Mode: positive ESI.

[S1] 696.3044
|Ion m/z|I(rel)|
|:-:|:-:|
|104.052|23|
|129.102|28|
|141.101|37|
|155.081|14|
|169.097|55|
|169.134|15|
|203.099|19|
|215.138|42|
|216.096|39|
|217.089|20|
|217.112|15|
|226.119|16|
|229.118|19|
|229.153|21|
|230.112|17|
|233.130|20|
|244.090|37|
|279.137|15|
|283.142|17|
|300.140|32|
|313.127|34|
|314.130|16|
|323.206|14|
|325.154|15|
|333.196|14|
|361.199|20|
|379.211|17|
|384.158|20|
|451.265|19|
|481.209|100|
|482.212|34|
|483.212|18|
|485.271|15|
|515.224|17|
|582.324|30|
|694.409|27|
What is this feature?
By mass alone: 169.097 C8H13N2O2+, 129.102 C6H13N2O+. Retention 196 s.

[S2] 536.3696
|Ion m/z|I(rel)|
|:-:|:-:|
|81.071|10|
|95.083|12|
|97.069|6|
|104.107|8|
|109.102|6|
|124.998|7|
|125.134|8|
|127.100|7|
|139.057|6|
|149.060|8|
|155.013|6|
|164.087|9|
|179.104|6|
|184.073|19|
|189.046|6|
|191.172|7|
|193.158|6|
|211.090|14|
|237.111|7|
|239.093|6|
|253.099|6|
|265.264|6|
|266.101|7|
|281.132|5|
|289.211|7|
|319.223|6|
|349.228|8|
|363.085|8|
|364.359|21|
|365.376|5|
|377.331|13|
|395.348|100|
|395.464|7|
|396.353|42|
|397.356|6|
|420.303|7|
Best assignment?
Composition C27H55NO7P+; not identified further. Retention 497 s.

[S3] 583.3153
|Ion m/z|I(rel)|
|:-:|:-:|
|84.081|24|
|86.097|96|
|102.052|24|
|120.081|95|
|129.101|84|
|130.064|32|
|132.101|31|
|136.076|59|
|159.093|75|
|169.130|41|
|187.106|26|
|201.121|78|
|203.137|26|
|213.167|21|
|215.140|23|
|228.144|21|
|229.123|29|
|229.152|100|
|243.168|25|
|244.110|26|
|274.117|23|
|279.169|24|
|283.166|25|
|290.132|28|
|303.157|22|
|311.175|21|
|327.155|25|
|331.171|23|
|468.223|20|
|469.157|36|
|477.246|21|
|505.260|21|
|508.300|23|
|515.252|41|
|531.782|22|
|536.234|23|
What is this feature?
By mass alone: 132.101 C6H14NO2+, 120.081 C8H10N+, 86.097 C5H12N+. Possible markers: 120.081 (phenylalanine immonium), 86.097 (leucine or isoleucine immonium). Retention 277 s.

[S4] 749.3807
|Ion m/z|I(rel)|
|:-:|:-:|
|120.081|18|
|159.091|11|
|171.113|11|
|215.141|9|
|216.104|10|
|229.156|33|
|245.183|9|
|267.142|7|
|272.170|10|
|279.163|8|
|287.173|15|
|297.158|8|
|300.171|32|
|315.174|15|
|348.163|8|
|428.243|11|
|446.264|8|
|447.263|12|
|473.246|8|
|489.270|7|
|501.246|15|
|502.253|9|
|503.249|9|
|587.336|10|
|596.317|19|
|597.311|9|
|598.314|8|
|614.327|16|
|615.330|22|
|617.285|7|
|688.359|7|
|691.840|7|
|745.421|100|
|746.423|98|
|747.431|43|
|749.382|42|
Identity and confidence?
By mass alone: 171.113 C8H15N2O2+, 159.091 C10H11N2+. Retention 262 s.

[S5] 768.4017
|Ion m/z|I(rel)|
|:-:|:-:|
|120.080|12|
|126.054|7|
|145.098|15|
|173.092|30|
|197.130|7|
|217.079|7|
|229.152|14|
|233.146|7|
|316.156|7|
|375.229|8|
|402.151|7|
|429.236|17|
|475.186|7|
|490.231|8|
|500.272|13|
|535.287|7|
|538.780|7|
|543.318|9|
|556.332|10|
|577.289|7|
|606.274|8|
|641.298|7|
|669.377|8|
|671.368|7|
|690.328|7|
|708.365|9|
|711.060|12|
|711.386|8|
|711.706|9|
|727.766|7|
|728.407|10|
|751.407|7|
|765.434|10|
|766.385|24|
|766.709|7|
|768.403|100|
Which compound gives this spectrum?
By mass alone: 173.092 C7H13N2O3+, 120.080 C8H10N+. Possible markers: 120.080 (phenylalanine immonium). Retention 253 s.

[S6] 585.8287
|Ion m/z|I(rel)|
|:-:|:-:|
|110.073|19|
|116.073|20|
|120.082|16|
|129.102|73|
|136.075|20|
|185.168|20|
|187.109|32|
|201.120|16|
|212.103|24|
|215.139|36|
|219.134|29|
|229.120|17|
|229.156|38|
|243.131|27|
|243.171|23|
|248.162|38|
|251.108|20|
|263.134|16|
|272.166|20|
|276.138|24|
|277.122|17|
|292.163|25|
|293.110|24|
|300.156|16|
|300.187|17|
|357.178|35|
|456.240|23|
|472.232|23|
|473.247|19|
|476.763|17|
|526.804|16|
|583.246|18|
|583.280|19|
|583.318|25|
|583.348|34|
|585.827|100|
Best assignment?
By mass alone: 136.075 C8H10NO+, 129.102 C6H13N2O+. Possible markers: 136.075 (tyrosine immonium). Retention 199 s.

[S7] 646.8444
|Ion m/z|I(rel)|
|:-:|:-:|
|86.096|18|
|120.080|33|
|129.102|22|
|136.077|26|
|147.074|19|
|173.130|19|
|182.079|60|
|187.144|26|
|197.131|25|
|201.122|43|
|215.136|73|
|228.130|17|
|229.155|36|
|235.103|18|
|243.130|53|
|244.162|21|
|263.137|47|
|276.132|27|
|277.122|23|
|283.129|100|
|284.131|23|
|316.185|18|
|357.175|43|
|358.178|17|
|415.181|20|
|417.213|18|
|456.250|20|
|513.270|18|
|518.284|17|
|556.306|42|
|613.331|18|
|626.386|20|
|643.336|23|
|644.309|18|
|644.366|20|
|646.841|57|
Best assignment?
By mass alone: 129.102 C6H13N2O+, 120.080 C8H10N+, 86.096 C5H12N+. Possible markers: 120.080 (phenylalanine immonium), 86.096 (leucine or isoleucine immonium). Retention 228 s.

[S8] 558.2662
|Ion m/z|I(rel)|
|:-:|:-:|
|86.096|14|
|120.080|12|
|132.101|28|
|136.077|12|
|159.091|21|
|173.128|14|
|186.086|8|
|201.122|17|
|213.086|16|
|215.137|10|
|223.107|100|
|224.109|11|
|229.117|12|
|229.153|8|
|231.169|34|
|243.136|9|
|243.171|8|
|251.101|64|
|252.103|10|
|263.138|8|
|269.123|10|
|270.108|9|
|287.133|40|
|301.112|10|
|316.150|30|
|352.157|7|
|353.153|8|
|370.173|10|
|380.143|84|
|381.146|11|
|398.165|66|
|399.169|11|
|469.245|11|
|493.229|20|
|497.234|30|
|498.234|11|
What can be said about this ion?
By mass alone: 173.128 C8H17N2O2+, 159.091 C10H11N2+, 132.101 C6H14NO2+, 120.080 C8H10N+, 86.096 C5H12N+. Possible markers: 159.091 (tryptophan immonium). Retention 247 s.

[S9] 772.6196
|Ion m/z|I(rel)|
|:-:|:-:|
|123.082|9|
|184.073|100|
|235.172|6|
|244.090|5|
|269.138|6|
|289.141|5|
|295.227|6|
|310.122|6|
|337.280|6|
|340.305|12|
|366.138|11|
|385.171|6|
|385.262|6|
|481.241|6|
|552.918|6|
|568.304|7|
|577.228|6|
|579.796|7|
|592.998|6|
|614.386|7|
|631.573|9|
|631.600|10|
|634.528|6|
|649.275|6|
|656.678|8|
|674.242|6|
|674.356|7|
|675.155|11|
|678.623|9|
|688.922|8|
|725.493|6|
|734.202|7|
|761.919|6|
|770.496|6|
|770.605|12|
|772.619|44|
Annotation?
Best ion formula, uncertain: C44H87NO7P+. Class: Glycerophospholipids. Retention 359 s.
Annotated peaks: 289.141 C10H26O7P+; 631.600 C42H79O3+ (C2H8NO4P lost); 772.619 C44H87NO7P+ precursor

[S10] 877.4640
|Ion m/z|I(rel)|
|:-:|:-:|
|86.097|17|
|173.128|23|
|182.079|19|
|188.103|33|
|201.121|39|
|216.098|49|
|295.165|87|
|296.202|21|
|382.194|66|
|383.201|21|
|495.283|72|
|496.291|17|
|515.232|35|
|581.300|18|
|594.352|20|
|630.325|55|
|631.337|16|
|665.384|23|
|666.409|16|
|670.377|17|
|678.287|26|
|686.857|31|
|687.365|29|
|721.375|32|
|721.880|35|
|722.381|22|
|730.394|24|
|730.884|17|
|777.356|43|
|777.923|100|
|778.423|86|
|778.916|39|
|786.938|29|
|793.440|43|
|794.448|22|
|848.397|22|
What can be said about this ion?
By mass alone: 173.128 C8H17N2O2+, 86.097 C5H12N+. Possible markers: 86.097 (leucine or isoleucine immonium). Retention 328 s.

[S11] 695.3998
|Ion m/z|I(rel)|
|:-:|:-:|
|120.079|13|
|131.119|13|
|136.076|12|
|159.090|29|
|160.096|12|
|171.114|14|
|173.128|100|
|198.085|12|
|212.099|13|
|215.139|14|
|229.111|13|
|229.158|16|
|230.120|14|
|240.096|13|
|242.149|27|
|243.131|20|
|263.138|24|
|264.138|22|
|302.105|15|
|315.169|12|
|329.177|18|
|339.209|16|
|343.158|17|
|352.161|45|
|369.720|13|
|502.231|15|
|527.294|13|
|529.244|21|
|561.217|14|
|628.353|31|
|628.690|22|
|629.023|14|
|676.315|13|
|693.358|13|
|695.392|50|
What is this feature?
By mass alone: 173.128 C8H17N2O2+, 136.076 C8H10NO+. Retention 255 s.

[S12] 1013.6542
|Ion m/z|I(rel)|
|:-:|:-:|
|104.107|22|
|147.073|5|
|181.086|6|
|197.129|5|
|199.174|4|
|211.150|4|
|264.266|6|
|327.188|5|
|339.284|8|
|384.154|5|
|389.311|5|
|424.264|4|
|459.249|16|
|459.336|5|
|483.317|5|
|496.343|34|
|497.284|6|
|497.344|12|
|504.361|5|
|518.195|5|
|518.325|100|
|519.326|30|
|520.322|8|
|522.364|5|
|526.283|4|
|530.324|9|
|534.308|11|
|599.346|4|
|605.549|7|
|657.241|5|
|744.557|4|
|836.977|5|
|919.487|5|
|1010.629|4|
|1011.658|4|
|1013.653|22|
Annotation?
Best ion formula, uncertain: C48H100N2NaO14P2+. Retention 408 s.
Annotated peaks: 104.107 C5H14NO+; 264.266 C16H35NNa+; 327.188 C14H28N2NaO5+; 424.264 C30H34NO+; 504.361 C37H46N+; 518.325 C33H44NO4+; 599.346 C28H57O9P2+; 744.557 C39H79NNaO10+; 1013.653 C48H100N2NaO14P2+ precursor

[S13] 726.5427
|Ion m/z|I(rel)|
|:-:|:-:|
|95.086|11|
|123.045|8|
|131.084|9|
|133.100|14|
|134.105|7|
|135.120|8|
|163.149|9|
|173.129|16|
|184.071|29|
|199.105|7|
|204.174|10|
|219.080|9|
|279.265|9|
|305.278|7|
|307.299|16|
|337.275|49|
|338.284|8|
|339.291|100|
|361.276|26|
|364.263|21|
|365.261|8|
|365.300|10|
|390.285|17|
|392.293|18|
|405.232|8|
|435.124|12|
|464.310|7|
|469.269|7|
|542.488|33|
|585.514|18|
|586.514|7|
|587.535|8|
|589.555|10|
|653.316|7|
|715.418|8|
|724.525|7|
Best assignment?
Ion C41H77NO7P+, likely [M+H]+ of C41H76NO7P; structure open. Class: Glycerophospholipids. This scan alone may not settle the call. Retention 397 s.
Annotated peaks: 95.086 C7H11+; 123.045 C7H7O2+; 133.100 C10H13+; 163.149 C12H19+; 204.174 C14H22N+; 219.080 C16H11O+; 307.299 C21H39O+; 337.275 C24H35N+•; 338.284 C24H36N+; 339.291 C24H37N+•; 361.276 C26H35N+•; 364.263 C25H34NO+; 392.293 C20H43NO4P+; 469.269 C25H42O6P+; 589.555 C39H73O3+ (C2H4NO4P lost)

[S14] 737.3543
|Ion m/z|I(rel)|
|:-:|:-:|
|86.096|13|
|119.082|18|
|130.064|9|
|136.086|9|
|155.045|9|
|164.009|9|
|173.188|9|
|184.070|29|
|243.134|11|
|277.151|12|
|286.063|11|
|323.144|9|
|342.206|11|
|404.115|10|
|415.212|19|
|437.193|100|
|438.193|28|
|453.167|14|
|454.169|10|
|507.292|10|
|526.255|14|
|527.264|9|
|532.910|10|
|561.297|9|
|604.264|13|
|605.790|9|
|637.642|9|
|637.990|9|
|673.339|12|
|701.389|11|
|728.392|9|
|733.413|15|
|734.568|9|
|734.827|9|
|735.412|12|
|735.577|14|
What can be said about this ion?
Mass differences fit CH2O2 + H2O to 673.339. By mass alone: 155.045 C6H7N2O3+, 119.082 C4H11N2O2+, 86.096 C5H12N+. Retention 365 s.

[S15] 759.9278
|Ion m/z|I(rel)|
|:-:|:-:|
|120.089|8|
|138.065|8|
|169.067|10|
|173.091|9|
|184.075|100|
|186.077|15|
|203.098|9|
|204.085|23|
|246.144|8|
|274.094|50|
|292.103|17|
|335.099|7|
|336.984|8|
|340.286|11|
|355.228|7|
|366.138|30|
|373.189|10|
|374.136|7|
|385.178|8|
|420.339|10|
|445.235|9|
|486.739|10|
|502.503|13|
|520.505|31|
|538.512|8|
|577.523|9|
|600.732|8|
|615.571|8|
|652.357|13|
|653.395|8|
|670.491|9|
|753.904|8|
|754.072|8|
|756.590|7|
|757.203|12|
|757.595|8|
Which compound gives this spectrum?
By mass alone: 173.091 C7H13N2O3+. Retention 358 s.

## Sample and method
Organism: Homo sapiens
Acquired on: maXis
Extract: ethyl acetate and methanol
Material: sputum
Method: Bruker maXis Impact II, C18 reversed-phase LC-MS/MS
Clinical group: cystic fibrosis
Data set: Longitudinal CF Sputum Samples
Tags: Cystic Fibrosis
